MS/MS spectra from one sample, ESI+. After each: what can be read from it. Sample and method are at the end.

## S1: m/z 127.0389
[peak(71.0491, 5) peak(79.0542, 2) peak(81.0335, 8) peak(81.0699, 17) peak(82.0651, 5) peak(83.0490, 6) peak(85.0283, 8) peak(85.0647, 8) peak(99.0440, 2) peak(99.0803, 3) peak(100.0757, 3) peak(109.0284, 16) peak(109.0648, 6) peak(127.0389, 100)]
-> The ion is C6H7O3+. (p = 1.00). tR 1.1 min.
Peaks: 127.0389: precursor | 109.0284: C6H5O2+ | 99.0440: C5H7O2+ | 85.0283: C4H5O2+ | 83.0490: C5H7O+ | 81.0335: C5H5O+ | 71.0491: C4H7O+

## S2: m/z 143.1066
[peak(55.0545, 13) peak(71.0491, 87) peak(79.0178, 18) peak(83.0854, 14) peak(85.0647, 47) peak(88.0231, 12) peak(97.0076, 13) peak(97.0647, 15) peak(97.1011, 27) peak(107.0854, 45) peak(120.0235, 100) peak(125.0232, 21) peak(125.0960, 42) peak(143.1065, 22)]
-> The ion is C8H15O2+. (p = 1.00). tR 1.1 min.
Peaks: 143.1065: precursor | 125.0960: C8H13O+ | 107.0854: C8H11+ | 97.1011: C7H13+ | 97.0647: C6H9O+ | 85.0647: C5H9O+ | 83.0854: C6H11+ | 71.0491: C4H7O+ | 55.0545: C4H7+

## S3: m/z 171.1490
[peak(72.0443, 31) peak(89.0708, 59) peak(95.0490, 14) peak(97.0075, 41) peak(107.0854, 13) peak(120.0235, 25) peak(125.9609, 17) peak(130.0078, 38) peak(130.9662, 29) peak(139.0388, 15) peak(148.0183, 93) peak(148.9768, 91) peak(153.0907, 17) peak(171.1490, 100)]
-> Ion formula probably C9H19N2O+. A better scan would help confirm this. Much of the strong signal is not assigned to this ion. tR 1.1 min.

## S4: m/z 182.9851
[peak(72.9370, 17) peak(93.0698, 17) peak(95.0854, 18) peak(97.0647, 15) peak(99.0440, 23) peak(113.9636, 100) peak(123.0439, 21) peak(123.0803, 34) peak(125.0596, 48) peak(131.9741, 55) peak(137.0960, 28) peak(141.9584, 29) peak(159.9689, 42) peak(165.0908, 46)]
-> Likely iron adduct ion: FeC5H7N2O2+. (p = 0.93). tR 1.2 min.

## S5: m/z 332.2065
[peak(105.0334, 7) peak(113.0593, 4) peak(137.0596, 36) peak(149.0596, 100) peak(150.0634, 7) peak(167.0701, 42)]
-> Ion C16H30NO6+, likely [M+NH4]+ of C16H26O6; structure open. A better scan would help confirm this. (p = 0.71). tR 1.2 min.
Peaks: 167.0701: C9H11O3+ | 149.0596: C9H9O2+ | 137.0596: C8H9O2+ | 105.0334: C7H5O+

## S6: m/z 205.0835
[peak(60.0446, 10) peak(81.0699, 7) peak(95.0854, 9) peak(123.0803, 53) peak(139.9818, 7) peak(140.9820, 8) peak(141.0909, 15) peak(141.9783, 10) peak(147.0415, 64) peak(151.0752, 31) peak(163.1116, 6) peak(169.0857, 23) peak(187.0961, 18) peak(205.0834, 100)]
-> Ion formula probably C10H14NaO3+. (p = 0.59). tR 1.2 min.
Peaks: 205.0834: precursor | 169.0857: C9H13O3+ | 151.0752: C9H11O2+ | 147.0415: C7H8NaO2+ | 141.0909: C8H13O2+ | 123.0803: C8H11O+ | 95.0854: C7H11+ | 81.0699: C6H9+

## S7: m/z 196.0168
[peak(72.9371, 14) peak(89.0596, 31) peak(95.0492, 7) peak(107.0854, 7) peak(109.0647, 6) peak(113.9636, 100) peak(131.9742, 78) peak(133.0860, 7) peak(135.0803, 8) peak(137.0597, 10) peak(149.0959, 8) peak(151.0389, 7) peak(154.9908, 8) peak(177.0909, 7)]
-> Likely iron adduct ion: FeC6H10N3O+. (p = 0.73). tR 1.2 min.

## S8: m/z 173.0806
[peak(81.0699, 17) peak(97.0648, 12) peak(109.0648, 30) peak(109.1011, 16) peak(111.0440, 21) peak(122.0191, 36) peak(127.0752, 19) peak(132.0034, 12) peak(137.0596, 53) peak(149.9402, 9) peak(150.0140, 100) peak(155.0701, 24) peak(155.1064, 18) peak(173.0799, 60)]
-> The ion is C8H13O4+. tR 1.2 min.

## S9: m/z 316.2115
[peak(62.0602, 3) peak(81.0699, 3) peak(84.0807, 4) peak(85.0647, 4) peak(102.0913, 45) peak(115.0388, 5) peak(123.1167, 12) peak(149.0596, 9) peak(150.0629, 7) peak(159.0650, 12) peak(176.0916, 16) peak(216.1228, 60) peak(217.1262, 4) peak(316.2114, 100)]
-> Tentatively COC(=O)CCC(=O)OCCN1C(C)(C)CC(O)CC1(C)C (C16H29NO5, [M+H]+). (p = 0.62). tR 1.2 min.
Structure candidates for C16H29NO5 [M+H]+, most likely first: COC(=O)CCC(=O)OCCN1C(C)(C)CC(O)CC1(C)C: 0.62 | C=C(CC(=O)OC)OOCCN1C(C)(C)CC(O)CC1(C)C: 0.06 | COC(=O)CCC(=O)OCCN1C(C)(C)CCC(O)C1(C)C: 0.03 | not listed: 0.29
Peaks: 316.2114: precursor | 216.1228: C10H18NO4+ | 176.0916: C7H14NO4+ | 159.0650: C7H11O4+ | 149.0596: C9H9O2+ | 123.1167: C9H15+ | 115.0388: C5H7O3+ | 102.0913: C5H12NO+ | 85.0647: C5H9O+ | 84.0807: C5H10N+ | 81.0699: C6H9+ | 62.0602: C2H8NO+

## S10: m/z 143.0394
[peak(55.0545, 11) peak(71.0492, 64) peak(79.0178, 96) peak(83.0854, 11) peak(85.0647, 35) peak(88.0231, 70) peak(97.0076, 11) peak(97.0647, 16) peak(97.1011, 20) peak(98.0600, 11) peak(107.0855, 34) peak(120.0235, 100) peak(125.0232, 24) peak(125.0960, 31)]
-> Fragments with one fitting formula: 98.0600 C5H8NO+, 97.0647 C6H9O+, 71.0492 C4H7O+. No formula scored well. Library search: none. tR 1.2 min.

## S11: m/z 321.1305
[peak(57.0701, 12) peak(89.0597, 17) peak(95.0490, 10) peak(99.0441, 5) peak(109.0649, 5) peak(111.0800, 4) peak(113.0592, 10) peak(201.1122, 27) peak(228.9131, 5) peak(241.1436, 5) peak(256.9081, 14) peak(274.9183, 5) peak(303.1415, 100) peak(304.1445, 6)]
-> Fragments with one fitting formula: 113.0592 C6H9O2+, 99.0441 C5H7O2+, 95.0490 C6H7O+, 89.0597 C4H9O2+, 57.0701 C4H9+. No formula scored well. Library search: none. tR 1.3 min.

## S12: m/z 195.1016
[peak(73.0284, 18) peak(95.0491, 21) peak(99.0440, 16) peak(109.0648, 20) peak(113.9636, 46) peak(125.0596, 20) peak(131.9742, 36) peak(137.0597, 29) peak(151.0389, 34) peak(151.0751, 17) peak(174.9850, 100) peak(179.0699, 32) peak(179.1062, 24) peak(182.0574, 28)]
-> The ion is C11H15O3+. (p = 0.90). tR 1.3 min.
Peaks: 179.0699: C10H11O3+ | 151.0751: C9H11O2+ | 151.0389: C8H7O3+ | 137.0597: C8H9O2+ | 125.0596: C7H9O2+ | 109.0648: C7H9O+ | 99.0440: C5H7O2+ | 95.0491: C6H7O+ | 73.0284: C3H5O2+

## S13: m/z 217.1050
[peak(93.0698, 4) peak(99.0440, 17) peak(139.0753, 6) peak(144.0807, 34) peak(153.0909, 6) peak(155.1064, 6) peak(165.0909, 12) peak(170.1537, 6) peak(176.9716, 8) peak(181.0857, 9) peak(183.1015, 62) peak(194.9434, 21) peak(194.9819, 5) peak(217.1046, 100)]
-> Fragments with one fitting formula: 155.1064 C9H15O2+, 153.0909 C9H13O2+, 93.0698 C7H9+. No formula scored well. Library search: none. tR 1.3 min.

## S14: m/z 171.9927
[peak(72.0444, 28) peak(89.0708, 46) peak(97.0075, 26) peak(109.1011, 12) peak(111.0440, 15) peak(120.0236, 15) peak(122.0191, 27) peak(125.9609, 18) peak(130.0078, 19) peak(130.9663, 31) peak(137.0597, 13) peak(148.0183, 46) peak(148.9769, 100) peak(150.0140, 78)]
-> Likely iron adduct ion: FeC4H8N2O2+. A better scan would help confirm this. (p = 0.92). tR 1.3 min.

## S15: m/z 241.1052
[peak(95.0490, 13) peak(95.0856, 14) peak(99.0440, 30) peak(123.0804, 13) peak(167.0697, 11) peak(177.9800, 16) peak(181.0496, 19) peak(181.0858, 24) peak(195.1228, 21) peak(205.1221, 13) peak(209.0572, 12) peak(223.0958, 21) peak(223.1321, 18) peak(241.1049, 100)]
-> Ion formula probably C10H18NaO5+. (p = 0.57). tR 1.3 min.
Peaks: 241.1049: precursor | 181.0858: C10H13O3+ | 167.0697: C9H11O3+ | 123.0804: C8H11O+ | 99.0440: C5H7O2+ | 95.0856: C7H11+ | 95.0490: C6H7O+

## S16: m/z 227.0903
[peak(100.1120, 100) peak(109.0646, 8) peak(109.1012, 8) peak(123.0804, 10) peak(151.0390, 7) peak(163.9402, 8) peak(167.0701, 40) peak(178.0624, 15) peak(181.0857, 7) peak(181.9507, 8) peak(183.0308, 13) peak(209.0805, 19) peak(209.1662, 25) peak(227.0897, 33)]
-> Ion C11H15O5+, likely [M+H]+ of C11H14O5; structure open. tR 1.3 min.

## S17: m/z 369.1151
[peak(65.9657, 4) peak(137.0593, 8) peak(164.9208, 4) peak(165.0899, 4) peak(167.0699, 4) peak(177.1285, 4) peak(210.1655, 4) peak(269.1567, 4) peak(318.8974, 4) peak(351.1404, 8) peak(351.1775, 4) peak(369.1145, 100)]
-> Ion formula probably C15H22NaO9+. A better scan would help confirm this. tR 1.3 min.

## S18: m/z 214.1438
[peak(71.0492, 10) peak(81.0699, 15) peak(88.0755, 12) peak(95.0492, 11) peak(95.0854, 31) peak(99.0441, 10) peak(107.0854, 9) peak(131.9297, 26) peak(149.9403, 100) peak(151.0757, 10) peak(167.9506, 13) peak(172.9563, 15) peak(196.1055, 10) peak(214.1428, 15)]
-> Ion C11H20NO3+, likely [M+NH4]+ of C11H16O3; structure open. Much of the strong signal is not assigned to this ion. tR 1.3 min.

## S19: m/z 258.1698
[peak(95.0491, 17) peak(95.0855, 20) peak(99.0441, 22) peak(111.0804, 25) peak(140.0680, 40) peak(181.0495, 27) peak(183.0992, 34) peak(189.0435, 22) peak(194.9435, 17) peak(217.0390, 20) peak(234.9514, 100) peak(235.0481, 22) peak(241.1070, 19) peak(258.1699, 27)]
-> Ion formula probably C13H24NO4+. Much of the strong signal is not assigned to this ion. tR 1.4 min.

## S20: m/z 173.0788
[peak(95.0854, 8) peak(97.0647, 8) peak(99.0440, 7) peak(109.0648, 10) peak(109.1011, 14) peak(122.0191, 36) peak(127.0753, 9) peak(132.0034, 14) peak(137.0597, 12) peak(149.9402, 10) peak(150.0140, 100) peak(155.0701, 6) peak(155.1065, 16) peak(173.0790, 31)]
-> Ion formula probably C6H14NaO4+. A better scan would help confirm this. Much of the strong signal is not assigned to this ion. tR 1.4 min.

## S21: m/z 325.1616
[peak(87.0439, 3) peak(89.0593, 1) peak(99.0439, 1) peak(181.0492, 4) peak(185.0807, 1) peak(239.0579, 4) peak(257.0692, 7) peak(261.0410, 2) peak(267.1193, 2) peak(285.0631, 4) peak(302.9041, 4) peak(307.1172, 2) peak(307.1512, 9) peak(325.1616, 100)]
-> Ion C15H26NaO6+, likely [M+Na]+ of C15H26O6; structure open. tR 1.4 min.

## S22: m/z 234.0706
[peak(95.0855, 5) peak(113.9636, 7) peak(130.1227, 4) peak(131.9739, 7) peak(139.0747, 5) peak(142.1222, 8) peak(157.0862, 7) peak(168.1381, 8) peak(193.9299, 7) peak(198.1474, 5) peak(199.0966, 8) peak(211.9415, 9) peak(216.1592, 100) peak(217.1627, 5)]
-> No formula scored well. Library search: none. tR 1.4 min.

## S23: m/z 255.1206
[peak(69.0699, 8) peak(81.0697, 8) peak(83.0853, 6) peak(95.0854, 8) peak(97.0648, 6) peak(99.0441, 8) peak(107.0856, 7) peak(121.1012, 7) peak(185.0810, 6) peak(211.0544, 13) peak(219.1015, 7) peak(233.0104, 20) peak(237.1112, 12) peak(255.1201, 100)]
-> Fragments with one fitting formula: 99.0441 C5H7O2+, 97.0648 C6H9O+, 95.0854 C7H11+, 83.0853 C6H11+, 81.0697 C6H9+, 69.0699 C5H9+. No formula scored well. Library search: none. tR 1.4 min.

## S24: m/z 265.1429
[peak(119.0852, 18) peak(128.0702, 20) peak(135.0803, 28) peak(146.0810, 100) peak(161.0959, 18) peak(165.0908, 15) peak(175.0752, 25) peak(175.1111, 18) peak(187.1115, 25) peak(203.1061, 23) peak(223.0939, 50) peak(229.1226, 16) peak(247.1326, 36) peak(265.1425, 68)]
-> Precursor loses H2O to 247.1326, 2 H2O to 229.1226, C6H10O4 to 119.0852. Fragments with one fitting formula: 135.0803 C9H11O+, 128.0702 C6H10NO2+, 119.0852 C9H11+. No formula scored well. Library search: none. tR 1.4 min.

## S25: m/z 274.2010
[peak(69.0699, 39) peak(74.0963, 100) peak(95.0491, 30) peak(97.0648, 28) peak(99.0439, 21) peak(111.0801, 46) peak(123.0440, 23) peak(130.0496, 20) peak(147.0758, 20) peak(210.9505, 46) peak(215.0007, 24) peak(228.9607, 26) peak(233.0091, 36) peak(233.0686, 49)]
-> Ion formula probably C14H28NO4+. (p = 0.63). tR 1.4 min.
Peaks: 123.0440: C7H7O2+ | 111.0801: C7H11O+ | 99.0439: C5H7O2+ | 97.0648: C6H9O+ | 95.0491: C6H7O+ | 69.0699: C5H9+

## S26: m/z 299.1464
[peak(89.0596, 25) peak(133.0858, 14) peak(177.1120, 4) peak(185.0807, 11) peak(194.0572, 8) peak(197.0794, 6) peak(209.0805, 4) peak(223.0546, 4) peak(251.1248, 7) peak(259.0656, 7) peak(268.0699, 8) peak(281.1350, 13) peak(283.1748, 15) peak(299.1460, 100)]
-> Ion C13H24NaO6+, likely [M+Na]+ of C13H24O6; structure open. (p = 0.75). tR 1.5 min.
Peaks: 299.1460: precursor | 281.1350: C13H22NaO5+ | 251.1248: C12H20NaO4+ | 185.0807: C9H13O4+ | 177.1120: C8H17O4+ | 133.0858: C6H13O3+ | 89.0596: C4H9O2+

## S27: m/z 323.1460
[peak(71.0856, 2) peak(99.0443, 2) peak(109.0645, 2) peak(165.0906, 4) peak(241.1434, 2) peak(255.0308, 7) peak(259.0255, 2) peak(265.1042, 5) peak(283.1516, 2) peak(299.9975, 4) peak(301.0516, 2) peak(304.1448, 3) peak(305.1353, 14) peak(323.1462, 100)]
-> Ion formula probably C15H24NaO6+. (p = 0.89). tR 1.5 min.
Peaks: 323.1462: precursor | 305.1353: C15H22NaO5+ | 265.1042: C12H18NaO5+ | 241.1434: C13H21O4+ | 165.0906: C10H13O2+ | 109.0645: C7H9O+ | 99.0443: C5H7O2+ | 71.0856: C5H11+

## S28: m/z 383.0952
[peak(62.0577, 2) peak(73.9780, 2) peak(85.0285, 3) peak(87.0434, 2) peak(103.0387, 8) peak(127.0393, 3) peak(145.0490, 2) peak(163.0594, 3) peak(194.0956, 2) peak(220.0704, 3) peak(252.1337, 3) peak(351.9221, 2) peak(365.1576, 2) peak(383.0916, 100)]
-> Fragments with one fitting formula: 127.0393 C6H7O3+, 103.0387 C4H7O3+, 85.0285 C4H5O2+. No formula scored well. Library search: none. tR 1.5 min.

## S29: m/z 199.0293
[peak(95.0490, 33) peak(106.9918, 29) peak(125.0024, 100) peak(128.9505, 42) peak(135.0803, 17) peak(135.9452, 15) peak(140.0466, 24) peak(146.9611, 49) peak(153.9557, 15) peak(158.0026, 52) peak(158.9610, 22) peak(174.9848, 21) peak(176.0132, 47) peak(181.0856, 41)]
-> No formula scored well. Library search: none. tR 1.5 min.

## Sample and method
Source given for the study: built environment
Mass spectrometer: Q Exactive
This injection: method: C18 positive ESI Q Exactive Plus; extract: 50% ethanol; surface location: couch_Rarmrest; material: cloth surface swab; setting: teaching building
Data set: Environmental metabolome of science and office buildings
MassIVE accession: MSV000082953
